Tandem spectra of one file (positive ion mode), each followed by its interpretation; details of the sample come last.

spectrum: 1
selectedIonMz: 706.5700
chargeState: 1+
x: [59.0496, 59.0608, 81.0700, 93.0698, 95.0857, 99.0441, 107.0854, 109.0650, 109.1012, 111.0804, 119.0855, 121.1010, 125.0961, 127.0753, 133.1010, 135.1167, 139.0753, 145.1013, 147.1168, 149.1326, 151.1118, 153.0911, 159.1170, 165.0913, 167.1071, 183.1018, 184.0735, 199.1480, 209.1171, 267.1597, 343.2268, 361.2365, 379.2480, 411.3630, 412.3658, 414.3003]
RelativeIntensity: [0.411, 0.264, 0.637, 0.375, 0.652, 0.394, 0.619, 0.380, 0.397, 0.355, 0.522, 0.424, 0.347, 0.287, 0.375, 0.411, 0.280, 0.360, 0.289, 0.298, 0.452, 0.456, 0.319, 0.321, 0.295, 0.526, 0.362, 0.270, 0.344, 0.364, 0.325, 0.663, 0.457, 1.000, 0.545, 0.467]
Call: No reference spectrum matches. Formula: undetermined. Fragments with one fitting formula: 159.1170 C12H15+, 149.1326 C11H17+, 119.0855 C9H11+, 109.1012 C8H13+, 107.0854 C8H11+, 95.0857 C7H11+, 93.0698 C7H9+, 81.0700 C6H9+, 59.0608 C2H7N2+, 59.0496 C3H7O+. Observed at 436 s.

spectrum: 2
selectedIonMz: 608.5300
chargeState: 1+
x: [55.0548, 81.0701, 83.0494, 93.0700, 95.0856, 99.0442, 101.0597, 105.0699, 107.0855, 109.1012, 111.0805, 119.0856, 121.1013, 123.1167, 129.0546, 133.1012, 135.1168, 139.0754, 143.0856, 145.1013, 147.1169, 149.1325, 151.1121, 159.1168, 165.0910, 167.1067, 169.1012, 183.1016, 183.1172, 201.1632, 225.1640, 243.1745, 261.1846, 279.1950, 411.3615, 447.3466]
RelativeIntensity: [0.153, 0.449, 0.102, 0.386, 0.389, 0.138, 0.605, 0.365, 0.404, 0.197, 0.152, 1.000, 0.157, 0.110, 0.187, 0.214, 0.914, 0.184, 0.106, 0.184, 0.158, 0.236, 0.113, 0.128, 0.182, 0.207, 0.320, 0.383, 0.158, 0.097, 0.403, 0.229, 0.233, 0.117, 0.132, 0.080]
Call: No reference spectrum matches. Formula: undetermined. Fragments with one fitting formula: 169.1012 C13H13+, 159.1168 C12H15+, 149.1325 C11H17+, 143.0856 C11H11+, 123.1167 C9H15+, 119.0856 C9H11+, 109.1012 C8H13+, 107.0855 C8H11+, 105.0699 C8H9+, 95.0856 C7H11+, 93.0700 C7H9+, 81.0701 C6H9+, 55.0548 C4H7+. Observed at 436 s.

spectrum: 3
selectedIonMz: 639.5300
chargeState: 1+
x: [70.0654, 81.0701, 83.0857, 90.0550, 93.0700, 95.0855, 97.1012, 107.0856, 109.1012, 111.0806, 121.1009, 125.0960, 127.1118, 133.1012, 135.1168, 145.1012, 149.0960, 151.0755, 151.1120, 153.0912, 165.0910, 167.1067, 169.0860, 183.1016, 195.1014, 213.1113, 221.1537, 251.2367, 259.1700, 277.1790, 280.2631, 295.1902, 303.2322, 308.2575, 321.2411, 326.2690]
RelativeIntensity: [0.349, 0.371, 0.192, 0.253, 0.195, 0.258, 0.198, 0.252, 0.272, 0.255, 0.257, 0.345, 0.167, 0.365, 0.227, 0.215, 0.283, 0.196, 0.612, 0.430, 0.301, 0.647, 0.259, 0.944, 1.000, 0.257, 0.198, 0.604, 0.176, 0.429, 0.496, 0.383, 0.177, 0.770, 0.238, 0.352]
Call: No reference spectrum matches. Candidate ion formulas, none certain: C37H71N2O6+ 0.18. Fragments with one fitting formula: 109.1012 C8H13+, 107.0856 C8H11+, 97.1012 C7H13+, 95.0855 C7H11+, 93.0700 C7H9+, 90.0550 C3H8NO2+, 83.0857 C6H11+, 81.0701 C6H9+, 70.0654 C4H8N+. Possible markers: 70.0654 (proline immonium). Observed at 437 s.

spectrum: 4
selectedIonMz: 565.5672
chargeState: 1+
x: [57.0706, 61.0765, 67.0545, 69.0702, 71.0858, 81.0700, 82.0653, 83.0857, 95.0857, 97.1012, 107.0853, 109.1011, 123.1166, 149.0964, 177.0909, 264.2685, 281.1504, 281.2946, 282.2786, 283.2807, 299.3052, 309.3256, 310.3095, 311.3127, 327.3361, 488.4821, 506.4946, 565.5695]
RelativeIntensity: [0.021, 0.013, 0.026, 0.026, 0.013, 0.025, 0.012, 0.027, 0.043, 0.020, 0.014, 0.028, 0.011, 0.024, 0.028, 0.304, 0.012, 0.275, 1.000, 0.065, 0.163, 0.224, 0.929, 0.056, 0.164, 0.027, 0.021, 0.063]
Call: [M+H]+ of C36H72N2O2; probably N-[2-(hexadecanoylamino)ethyl]octadecanamide, CCCCCCCCCCCCCCCCCC(=O)NCCNC(=O)CCCCCCCCCCCCCCC or a near isomer. Observed at 437 s.
Peak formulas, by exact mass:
- 95.0857 C7H11+
- 264.2685 C18H34N+
- 281.2946 C18H37N2+
- 282.2786 C18H36NO+
- 299.3052 C18H39N2O+
- 309.3256 C20H41N2+
- 310.3095 C20H40NO+
- 327.3361 C20H43N2O+
- 565.5695 precursor
Structure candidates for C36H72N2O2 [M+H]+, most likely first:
- 0.72 N-[2-(hexadecanoylamino)ethyl]octadecanamide, CCCCCCCCCCCCCCCCCC(=O)NCCNC(=O)CCCCCCCCCCCCCCC
- 0.28 not listed

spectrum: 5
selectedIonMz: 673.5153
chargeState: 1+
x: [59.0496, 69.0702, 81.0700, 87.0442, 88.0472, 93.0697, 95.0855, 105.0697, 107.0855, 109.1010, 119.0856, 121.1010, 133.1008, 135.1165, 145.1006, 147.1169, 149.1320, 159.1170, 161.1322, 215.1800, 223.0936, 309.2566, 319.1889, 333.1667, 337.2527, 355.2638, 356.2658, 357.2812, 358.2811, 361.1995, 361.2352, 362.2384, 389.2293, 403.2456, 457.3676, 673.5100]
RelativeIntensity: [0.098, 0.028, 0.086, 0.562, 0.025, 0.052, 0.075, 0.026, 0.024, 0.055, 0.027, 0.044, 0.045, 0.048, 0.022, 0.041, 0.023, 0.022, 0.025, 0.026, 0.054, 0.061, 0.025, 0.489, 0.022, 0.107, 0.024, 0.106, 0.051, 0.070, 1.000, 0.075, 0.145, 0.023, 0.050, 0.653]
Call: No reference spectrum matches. Formula: undetermined. Fragments with one fitting formula: 109.1010 C8H13+, 95.0855 C7H11+, 93.0697 C7H9+, 87.0442 C4H7O2+, 81.0700 C6H9+, 59.0496 C3H7O+. Observed at 438 s.

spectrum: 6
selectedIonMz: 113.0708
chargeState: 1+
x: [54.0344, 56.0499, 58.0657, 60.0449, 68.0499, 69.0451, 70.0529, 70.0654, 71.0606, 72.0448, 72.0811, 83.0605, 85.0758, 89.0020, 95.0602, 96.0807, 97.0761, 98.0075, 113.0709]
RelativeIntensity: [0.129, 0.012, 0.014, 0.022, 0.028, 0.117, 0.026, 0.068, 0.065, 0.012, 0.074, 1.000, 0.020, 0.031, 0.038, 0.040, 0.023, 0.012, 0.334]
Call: C5H9N2O+; most likely C5H8N2O as [M+H]+. No structure assigned. Observed at 439 s.
Peak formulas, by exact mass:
- 54.0344 C3H4N+ (loss of C2H5NO)
- 69.0451 C3H5N2+ (loss of C2H4O)
- 70.0654 C4H8N+ (loss of HNCO)
- 71.0606 C3H7N2+ (loss of C2H2O)
- 83.0605 C4H7N2+ (loss of CH2O)
- 113.0709 precursor

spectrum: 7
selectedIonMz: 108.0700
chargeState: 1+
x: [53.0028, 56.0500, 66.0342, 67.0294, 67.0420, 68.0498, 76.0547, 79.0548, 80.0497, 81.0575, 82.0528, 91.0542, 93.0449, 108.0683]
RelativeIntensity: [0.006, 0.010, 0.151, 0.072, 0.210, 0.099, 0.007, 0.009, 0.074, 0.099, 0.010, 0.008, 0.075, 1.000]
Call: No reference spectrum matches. Formula: undetermined. Fragments with one fitting formula: 93.0449 C5H5N2+, 80.0497 C5H6N+, 68.0498 C4H6N+, 67.0294 C3H3N2+, 66.0342 C4H4N+. Observed at 439 s.

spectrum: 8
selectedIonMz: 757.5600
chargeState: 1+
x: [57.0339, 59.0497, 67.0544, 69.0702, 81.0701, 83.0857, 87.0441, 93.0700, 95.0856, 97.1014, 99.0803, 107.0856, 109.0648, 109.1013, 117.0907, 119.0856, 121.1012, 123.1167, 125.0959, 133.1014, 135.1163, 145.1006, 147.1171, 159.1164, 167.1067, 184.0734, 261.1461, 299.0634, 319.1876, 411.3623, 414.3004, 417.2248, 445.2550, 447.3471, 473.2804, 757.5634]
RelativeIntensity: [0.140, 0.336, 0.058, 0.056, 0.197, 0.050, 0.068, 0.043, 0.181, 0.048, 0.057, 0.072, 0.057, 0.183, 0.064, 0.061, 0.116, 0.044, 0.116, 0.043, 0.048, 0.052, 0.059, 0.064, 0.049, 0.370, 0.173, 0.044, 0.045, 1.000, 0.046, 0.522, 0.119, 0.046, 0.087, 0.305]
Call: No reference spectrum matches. Formula: undetermined. Fragments with one fitting formula: 159.1164 C12H15+, 119.0856 C9H11+, 109.1013 C8H13+, 107.0856 C8H11+, 95.0856 C7H11+, 87.0441 C4H7O2+, 83.0857 C6H11+, 81.0701 C6H9+, 69.0702 C5H9+, 67.0544 C5H7+, 59.0497 C3H7O+, 57.0339 C3H5O+. Observed at 439 s.

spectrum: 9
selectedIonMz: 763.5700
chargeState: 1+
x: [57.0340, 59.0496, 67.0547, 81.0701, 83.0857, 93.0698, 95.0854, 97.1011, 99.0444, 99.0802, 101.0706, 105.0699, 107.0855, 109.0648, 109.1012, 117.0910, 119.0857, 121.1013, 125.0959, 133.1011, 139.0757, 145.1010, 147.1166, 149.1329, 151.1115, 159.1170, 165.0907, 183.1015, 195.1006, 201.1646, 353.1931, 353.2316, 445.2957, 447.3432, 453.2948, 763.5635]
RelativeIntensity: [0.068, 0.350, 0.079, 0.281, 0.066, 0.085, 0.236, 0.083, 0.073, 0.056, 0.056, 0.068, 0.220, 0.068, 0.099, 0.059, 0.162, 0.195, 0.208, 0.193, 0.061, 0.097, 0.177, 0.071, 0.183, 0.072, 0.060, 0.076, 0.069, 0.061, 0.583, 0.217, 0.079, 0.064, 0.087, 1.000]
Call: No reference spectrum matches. Formula: undetermined. Fragments with one fitting formula: 159.1170 C12H15+, 149.1329 C11H17+, 119.0857 C9H11+, 109.1012 C8H13+, 107.0855 C8H11+, 105.0699 C8H9+, 101.0706 C4H9N2O+, 97.1011 C7H13+, 95.0854 C7H11+, 93.0698 C7H9+, 83.0857 C6H11+, 81.0701 C6H9+, 67.0547 C5H7+, 59.0496 C3H7O+, 57.0340 C3H5O+. Observed at 440 s.

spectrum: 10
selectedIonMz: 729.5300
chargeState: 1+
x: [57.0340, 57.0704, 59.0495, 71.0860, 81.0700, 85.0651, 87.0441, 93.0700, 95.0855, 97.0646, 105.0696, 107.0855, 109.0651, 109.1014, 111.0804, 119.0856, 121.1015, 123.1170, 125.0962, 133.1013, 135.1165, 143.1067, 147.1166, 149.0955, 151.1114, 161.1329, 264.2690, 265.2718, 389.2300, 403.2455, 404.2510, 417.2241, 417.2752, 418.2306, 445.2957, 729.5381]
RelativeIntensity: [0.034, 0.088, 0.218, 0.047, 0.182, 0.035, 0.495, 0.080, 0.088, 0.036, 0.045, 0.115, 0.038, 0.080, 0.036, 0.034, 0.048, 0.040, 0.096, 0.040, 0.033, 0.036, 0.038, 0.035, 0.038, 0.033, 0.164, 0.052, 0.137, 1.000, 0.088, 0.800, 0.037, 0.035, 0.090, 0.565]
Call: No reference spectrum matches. Formula: undetermined. Fragments with one fitting formula: 109.1014 C8H13+, 107.0855 C8H11+, 95.0855 C7H11+, 93.0700 C7H9+, 87.0441 C4H7O2+, 81.0700 C6H9+, 59.0495 C3H7O+, 57.0704 C4H9+. Observed at 441 s.

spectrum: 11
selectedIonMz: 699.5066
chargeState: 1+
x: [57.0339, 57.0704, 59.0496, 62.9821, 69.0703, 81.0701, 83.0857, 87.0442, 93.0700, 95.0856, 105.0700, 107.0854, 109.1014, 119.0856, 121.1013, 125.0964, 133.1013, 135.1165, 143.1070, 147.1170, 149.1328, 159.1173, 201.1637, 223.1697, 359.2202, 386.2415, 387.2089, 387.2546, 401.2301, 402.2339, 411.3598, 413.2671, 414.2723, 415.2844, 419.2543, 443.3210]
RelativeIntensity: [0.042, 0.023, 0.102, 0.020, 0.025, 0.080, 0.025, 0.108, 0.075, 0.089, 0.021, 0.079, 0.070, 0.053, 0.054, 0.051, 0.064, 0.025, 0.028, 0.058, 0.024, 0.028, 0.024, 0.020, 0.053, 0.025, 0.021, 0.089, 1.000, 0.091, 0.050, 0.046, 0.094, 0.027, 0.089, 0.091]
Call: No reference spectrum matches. Formula: undetermined. Fragments with one fitting formula: 119.0856 C9H11+, 109.1014 C8H13+, 107.0854 C8H11+, 95.0856 C7H11+, 93.0700 C7H9+, 87.0442 C4H7O2+, 81.0701 C6H9+, 59.0496 C3H7O+. Observed at 443 s.

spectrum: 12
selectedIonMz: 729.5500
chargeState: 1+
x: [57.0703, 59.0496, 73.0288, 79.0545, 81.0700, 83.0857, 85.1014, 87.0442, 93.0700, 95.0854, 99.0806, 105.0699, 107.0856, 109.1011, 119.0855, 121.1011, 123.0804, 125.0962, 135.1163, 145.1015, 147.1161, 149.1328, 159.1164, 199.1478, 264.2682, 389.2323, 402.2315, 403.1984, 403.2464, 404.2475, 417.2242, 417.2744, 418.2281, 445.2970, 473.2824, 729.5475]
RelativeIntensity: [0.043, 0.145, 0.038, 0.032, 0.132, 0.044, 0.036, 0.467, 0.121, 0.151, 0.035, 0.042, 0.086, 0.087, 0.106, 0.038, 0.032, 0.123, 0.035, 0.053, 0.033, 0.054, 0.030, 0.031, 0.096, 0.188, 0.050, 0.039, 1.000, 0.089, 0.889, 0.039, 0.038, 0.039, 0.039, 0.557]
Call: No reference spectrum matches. Formula: undetermined. Fragments with one fitting formula: 149.1328 C11H17+, 119.0855 C9H11+, 109.1011 C8H13+, 107.0856 C8H11+, 95.0854 C7H11+, 93.0700 C7H9+, 87.0442 C4H7O2+, 81.0700 C6H9+, 59.0496 C3H7O+. Observed at 443 s.

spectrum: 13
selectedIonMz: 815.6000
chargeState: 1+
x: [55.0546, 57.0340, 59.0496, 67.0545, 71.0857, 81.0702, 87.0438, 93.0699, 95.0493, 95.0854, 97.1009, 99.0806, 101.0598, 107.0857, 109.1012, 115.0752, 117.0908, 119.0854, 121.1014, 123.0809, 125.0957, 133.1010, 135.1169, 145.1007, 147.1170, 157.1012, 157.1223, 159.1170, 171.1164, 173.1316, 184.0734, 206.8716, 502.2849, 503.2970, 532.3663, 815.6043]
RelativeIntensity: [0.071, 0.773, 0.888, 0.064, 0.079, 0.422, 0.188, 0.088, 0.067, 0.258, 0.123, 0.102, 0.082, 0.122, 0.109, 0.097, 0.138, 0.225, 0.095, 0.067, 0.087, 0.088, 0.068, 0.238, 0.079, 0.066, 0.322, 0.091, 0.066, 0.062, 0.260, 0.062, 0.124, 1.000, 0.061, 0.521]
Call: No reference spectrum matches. Formula: undetermined. Fragments with one fitting formula: 171.1164 C13H15+, 159.1170 C12H15+, 157.1012 C12H13+, 119.0854 C9H11+, 109.1012 C8H13+, 107.0857 C8H11+, 97.1009 C7H13+, 95.0854 C7H11+, 93.0699 C7H9+, 87.0438 C4H7O2+, 81.0702 C6H9+, 71.0857 C5H11+, 67.0545 C5H7+, 59.0496 C3H7O+, 57.0340 C3H5O+, 55.0546 C4H7+. Observed at 443 s.

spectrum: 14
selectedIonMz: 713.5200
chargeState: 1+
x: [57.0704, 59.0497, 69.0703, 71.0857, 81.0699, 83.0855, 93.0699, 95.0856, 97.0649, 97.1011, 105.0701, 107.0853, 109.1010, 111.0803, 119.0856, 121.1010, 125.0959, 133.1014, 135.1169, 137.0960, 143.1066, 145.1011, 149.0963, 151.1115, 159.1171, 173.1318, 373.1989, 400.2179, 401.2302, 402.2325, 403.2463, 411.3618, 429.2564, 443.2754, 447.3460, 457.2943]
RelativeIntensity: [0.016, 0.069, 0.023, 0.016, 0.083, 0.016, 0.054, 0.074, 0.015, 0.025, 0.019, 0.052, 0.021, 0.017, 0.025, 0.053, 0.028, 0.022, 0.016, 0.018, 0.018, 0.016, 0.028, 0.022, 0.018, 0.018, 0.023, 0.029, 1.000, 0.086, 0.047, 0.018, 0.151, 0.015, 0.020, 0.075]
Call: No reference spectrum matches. Formula: undetermined. Fragments with one fitting formula: 107.0853 C8H11+, 95.0856 C7H11+, 93.0699 C7H9+, 81.0699 C6H9+, 59.0497 C3H7O+. Observed at 444 s.

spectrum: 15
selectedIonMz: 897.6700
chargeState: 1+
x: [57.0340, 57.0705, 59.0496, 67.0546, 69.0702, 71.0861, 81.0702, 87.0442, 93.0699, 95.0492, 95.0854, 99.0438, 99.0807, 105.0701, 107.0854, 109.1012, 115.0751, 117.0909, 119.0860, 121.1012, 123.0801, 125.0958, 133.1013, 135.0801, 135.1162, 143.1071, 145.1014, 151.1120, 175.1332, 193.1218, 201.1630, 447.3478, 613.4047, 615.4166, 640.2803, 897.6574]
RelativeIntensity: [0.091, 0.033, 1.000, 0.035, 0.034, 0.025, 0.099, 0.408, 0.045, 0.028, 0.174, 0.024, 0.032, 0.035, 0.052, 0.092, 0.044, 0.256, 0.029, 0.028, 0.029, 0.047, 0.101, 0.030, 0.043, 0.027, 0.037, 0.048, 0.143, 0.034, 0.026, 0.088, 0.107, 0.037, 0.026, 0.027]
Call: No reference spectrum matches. Formula: undetermined. Fragments with one fitting formula: 109.1012 C8H13+, 107.0854 C8H11+, 95.0854 C7H11+, 87.0442 C4H7O2+, 81.0702 C6H9+, 59.0496 C3H7O+, 57.0340 C3H5O+. Observed at 444 s.

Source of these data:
Source: Homo sapiens
MS platform: Q Exactive
Study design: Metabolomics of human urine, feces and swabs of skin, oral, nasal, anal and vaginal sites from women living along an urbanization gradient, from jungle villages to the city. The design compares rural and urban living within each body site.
Method: C18 positive ESI, Q Exactive
Clinical group: healthy
Material: feces
Extract: ethanol-water (9:1)
Project: Amerindians UrbanizationGradient
Accession: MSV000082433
